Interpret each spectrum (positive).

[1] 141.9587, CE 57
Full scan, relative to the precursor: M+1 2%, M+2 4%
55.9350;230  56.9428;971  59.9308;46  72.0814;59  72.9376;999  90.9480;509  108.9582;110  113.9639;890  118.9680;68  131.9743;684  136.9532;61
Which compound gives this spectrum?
Likely inorganic or metal-containing ion. Confidence 0.80. RT = 76 s

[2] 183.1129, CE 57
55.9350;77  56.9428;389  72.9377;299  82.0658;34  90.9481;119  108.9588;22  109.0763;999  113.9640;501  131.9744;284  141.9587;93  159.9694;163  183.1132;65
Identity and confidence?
Likely inorganic or metal-containing ion. This scan alone may not settle the call. Confidence 0.78. The spectrum may be mixed. RT = 79 s

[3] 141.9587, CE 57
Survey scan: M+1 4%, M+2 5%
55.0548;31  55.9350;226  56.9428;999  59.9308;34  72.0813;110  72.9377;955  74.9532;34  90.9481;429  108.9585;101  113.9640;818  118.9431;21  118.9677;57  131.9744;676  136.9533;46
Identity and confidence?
Likely inorganic or metal-containing ion. Confidence 0.80. RT = 81 s

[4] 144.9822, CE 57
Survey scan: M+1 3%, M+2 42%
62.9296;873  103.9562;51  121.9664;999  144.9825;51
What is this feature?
Likely inorganic or metal-containing ion. Confidence 0.80. RT = 85 s

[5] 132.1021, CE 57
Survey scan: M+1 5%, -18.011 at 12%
69.0704;79[C5H9+ (CH5NO2 lost)]  86.0969;999[C5H12N+ (CH2O2 lost)]  90.0552;23  90.9038;20  132.1017;23[C6H14NO2+ precursor]
Which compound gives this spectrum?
[M+H]+ of C6H13NO2; a weak lead is Leucine, CC(C)CC(N)C(=O)O or something close to it. Confidence 0.55. RT = 80 s.
Candidates for C6H13NO2 [M+H]+, with the chance of each: 0.15 Leucine, CC(C)CC(N)C(=O)O | 0.10 Isoleucine, CCC(C)C(N)C(=O)O | 0.75 other

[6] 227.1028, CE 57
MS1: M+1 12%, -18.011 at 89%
56.0501;31  70.0657;999[C4H8N+ (C6H7NO4 lost)]  72.9376;31  82.0657;36  84.0448;334[C4H6NO+ (C6H9NO3 lost)]  121.0761;24  125.0713;41[C6H9N2O+ (C4H6O3 lost)]  128.0707;34  130.0499;23  131.9743;53  149.0714;37  149.9848;66  154.0651;107  173.0008;48  181.0765;67  181.0972;279[C9H13N2O2+ (CH2O2 lost)]  199.0868;275  209.0922;443[C10H13N2O3+ (H2O lost)]  227.1033;229[C10H15N2O4+ precursor]
Annotation?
[M+H]+ of C10H14N2O4; a weak lead is Cyclo(Pro-Glu), O=C(O)CCC1NC(=O)C2CCCN2C1=O or something close to it. Class: Carboxylic acids and derivatives. Confidence 0.58. RT = 80 s.
Candidates for C10H14N2O4 [M+H]+, with the chance of each: 0.58 Cyclo(Pro-Glu), O=C(O)CCC1NC(=O)C2CCCN2C1=O | 0.03 CC(C(=O)O)N1CC(=O)N2CCCC2C1=O | 0.39 other

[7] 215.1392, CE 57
51.0235;108[C4H3+ (C6H16N2O3 lost)]  53.0392;247[C4H5+ (C6H14N2O3 lost)]  54.0425;146  56.0501;249[C3H6N+ (C7H13NO3 lost)]  70.0656;171[C4H8N+ (C6H11NO3 lost)]  86.0968;999[C5H12N+ (C5H7NO3 lost)]  95.0495;580[C6H7O+ (C4H12N2O2 lost)]  96.0529;634  102.0552;530[C4H8NO2+ (C6H11NO lost)]  105.0450;237[C6H5N2+ (C4H14O3 lost)]  106.0484;229  108.0685;147[C6H8N2+•]  109.0764;86[C6H9N2+ (C4H10O3 lost)]  125.0709;123[C6H9N2O+ (C4H10O2 lost)]  137.0711;384[C7H9N2O+ (C3H10O2 lost)]  141.0005;340  142.0039;490  158.0272;285  159.0307;391  179.0818;172  197.0919;147  215.1382;133[C10H19N2O3+ precursor]
What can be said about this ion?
C10H19N2O3+; most likely C10H18N2O3 as [M+H]+. No structure assigned. Class: Carboxylic acids and derivatives. Confidence 0.72. The spectrum may be mixed. RT = 80 s

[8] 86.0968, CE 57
56.0501;222[C3H6N+ (C2H6 lost)]  57.0579;78  58.0658;48[C3H8N+ (C2H4 lost)]  68.0500;43  69.0340;382  69.0704;184[C5H9+ (NH3 lost)]  71.0735;757  86.0969;999[C5H12N+ precursor]
Annotation?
Tentative composition C5H12N+. Confidence 0.84. The spectrum may be mixed. RT = 80 s.
Candidates, with the chance of each: 0.17 n,n,n-trimethylethenaminium, C=C[N+](C)(C)C as [M]+ | 0.07 diethyl(methanidylidene)azanium, [CH-]=[N+](CC)CC as [M+H]+ | 0.03 N-ethenyl-N-methylethanamine, C=CN(C)CC as [M+H]+ | 0.73 other

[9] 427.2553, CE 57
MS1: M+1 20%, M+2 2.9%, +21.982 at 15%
70.0292;24  70.0656;999[C4H8N+]  72.0450;78[C3H6NO+]  72.0813;35  83.0608;62[C4H7N2+]  86.0969;122[C5H12N+]  127.0870;98[C6H11N2O+]  128.1073;148[C7H14NO+]  139.1232;73[C8H15N2+]  155.0815;67[C7H11N2O2+]  167.1183;45[C9H15N2O+]  185.1283;36  195.1130;245[C10H15N2O2+]  213.1228;73  215.1389;354[C10H19N2O3+]  272.1606;209[C12H22N3O4+ (C8H13NO2 lost)]  310.1750;22  314.1709;26  381.2491;22  409.2452;61[C20H33N4O5+ (H2O lost)]  427.2548;38[C20H35N4O6+ precursor]
Which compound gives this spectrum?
C20H35N4O6+; most likely C20H34N4O6 as [M+H]+. No structure assigned. Class: Polypeptides. Confidence 0.89. RT = 77 s.
Candidates for C20H34N4O6 [M+H]+, with the chance of each: 0.12 CC(=O)NC(CC(C)C)C(=O)NCC(=O)N1CCCC1C(=O)NC(C(=O)O)C(C)C (in silico) | 0.88 other

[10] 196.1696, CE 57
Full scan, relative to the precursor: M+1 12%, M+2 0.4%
55.0184;11[C3H3O+ (C9H19N lost)]  55.0549;52[C4H7+ (C8H15NO lost)]  56.0500;8[C3H6N+ (C9H16O lost)]  67.0548;57[C5H7+ (C7H15NO lost)]  69.0705;21[C5H9+ (C7H13NO lost)]  70.0658;13[C4H8N+ (C8H14O lost)]  79.0547;25[C6H7+ (C6H15NO lost)]  81.0703;54[C6H9+ (C6H13NO lost)]  83.0859;11[C6H11+ (C6H11NO lost)]  84.0449;41[C4H6NO+ (C8H16 lost)]  84.0810;7[C5H10N+ (C7H12O lost)]  91.0544;13[C7H7+ (C5H15NO lost)]  93.0703;14[C7H9+ (C5H13NO lost)]  95.0860;44[C7H11+ (C5H11NO lost)]  97.0651;7[C6H9O+ (C6H13N lost)]  98.0968;7[C6H12N+ (C6H10O lost)]  119.0856;6[C9H11+ (C3H11NO lost)]  149.1324;6[C11H17+ (CH5NO lost)]  161.1322;6[C12H17+ (H2O + NH3 lost)]  178.1593;6[C12H20N+ (H2O lost)]  179.1430;7[C12H19O+ (NH3 lost)]  196.1697;999[C12H22NO+ precursor]
Annotation?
C12H22NO+; most likely C12H21NO as [M+H]+. No structure assigned. Confidence 0.75. RT = 79 s.
Candidates for C12H21NO [M+H]+, with the chance of each: 0.16 5-[(E)-oct-1-enyl]pyrrolidin-2-one, CCCCCCC=CC1CCC(=O)N1 | 0.84 other

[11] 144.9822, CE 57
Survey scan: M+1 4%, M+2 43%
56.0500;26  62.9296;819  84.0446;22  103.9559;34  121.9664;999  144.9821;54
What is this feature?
Likely inorganic or metal-containing ion. Confidence 0.80. RT = 76 s

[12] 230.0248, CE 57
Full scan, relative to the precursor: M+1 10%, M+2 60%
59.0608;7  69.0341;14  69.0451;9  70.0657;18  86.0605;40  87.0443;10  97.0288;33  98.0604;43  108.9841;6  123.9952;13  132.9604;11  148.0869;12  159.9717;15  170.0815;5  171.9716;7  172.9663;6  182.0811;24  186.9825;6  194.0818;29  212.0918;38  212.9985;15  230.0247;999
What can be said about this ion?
Composition C9H10Cl2N3+; not identified further. This scan alone may not settle the call. RT = 79 s

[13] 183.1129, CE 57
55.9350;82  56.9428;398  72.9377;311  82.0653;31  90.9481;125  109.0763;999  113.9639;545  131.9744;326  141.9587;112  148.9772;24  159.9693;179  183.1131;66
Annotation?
Likely inorganic or metal-containing ion. This scan alone may not settle the call. Confidence 0.78. The spectrum may be mixed. RT = 84 s

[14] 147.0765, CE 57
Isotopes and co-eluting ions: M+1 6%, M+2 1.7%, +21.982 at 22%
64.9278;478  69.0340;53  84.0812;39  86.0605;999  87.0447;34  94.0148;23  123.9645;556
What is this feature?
[M+H]+ of C5H10N2O3; best candidate, uncertain: 4-Ureido-butyric acid, NC(=O)NCCCC(=O)O. Much of the strong signal is not assigned to this ion. RT = 79 s

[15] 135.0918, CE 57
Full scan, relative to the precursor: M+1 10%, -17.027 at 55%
52.0189;6[C3H2N+ (C5H9N lost)]  64.0200;5  66.0344;38[C4H4N+ (C4H7N lost)]  67.0545;10[C5H7+ (C3H4N2 lost)]  80.0500;81[C5H6N+ (C3H5N lost)]  88.0762;5  93.0450;20[C5H5N2+ (C3H6 lost)]  107.0609;39[C6H7N2+ (C2H4 lost)]  111.0557;20  113.0889;6  119.0611;6[C7H7N2+ (CH4 lost)]  119.0945;6  120.0684;14[C7H8N2+•]  125.0712;128  129.9600;6  133.0776;6  135.0918;999[C8H11N2+ precursor]
Identity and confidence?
C8H11N2+; most likely C8H10N2 as [M+H]+. No structure assigned. Confidence 0.81. RT = 79 s.
Candidates for C8H10N2 [M+H]+, with the chance of each: 0.12 5,6,7,8-tetrahydroquinoxaline, c1cnc2c(n1)CCCC2 | 0.06 2-Allyl-6-methylpyrazine, C=CCc1cncc(C)n1 | 0.82 other

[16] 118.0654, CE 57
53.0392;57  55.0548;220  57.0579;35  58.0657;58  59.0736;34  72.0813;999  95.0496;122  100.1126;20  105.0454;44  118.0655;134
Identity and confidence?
Composition C8H8N+; not identified further. Much of the strong signal is not assigned to this ion. The spectrum may be mixed. RT = 85 s

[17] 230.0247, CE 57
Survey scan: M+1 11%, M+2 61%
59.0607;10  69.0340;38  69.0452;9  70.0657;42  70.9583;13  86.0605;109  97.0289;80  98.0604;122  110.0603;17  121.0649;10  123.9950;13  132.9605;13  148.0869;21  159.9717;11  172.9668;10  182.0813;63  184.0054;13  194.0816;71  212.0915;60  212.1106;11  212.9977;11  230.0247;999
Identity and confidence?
Composition C9H10Cl2N3+; not identified further. This scan alone may not settle the call. RT = 83 s

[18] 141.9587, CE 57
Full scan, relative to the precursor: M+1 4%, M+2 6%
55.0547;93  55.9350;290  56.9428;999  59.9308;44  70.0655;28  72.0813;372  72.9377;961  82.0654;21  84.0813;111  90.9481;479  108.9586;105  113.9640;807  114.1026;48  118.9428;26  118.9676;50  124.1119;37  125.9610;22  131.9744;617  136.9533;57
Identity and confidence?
Likely inorganic or metal-containing ion. Confidence 0.80. RT = 85 s

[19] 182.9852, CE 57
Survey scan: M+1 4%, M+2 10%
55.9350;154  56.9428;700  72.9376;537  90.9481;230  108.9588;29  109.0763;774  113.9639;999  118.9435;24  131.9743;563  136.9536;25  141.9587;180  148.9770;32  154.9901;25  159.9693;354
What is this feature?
Likely inorganic or metal-containing ion. Confidence 0.80. RT = 86 s

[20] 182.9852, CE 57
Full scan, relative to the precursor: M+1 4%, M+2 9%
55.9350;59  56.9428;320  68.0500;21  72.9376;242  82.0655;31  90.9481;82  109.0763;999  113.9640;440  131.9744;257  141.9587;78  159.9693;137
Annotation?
Likely inorganic or metal-containing ion. Confidence 0.80. RT = 82 s

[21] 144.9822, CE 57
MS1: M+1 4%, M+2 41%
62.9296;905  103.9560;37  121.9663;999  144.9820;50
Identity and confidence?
Likely inorganic or metal-containing ion. Confidence 0.80. RT = 81 s

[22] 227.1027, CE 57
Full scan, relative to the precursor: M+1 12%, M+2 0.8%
56.0501;31  70.0657;999[C4H8N+ (C6H7NO4 lost)]  84.0448;328[C4H6NO+ (C6H9NO3 lost)]  125.0712;34  154.0646;27  181.0971;291[C9H13N2O2+ (CH2O2 lost)]  199.0865;69  209.0921;471[C10H13N2O3+ (H2O lost)]  227.1032;224[C10H15N2O4+ precursor]
Best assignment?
[M+H]+ of C10H14N2O4; a weak lead is Cyclo(Pro-Glu), O=C(O)CCC1NC(=O)C2CCCN2C1=O or something close to it. Class: Carboxylic acids and derivatives. Confidence 0.59. RT = 84 s.
Candidates for C10H14N2O4 [M+H]+, with the chance of each: 0.59 Cyclo(Pro-Glu), O=C(O)CCC1NC(=O)C2CCCN2C1=O | 0.03 CC(C(=O)O)N1CC(=O)N2CCCC2C1=O | 0.38 other

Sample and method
Instrument: Thermo Q Exactive HF hybrid Orbitrap
Sample metadata: medium: Brain Heart Infusion; treatment: Clonidinehydrochloride; material: bacterial growth medium; run type: medium control; dose: 20 µM
Project: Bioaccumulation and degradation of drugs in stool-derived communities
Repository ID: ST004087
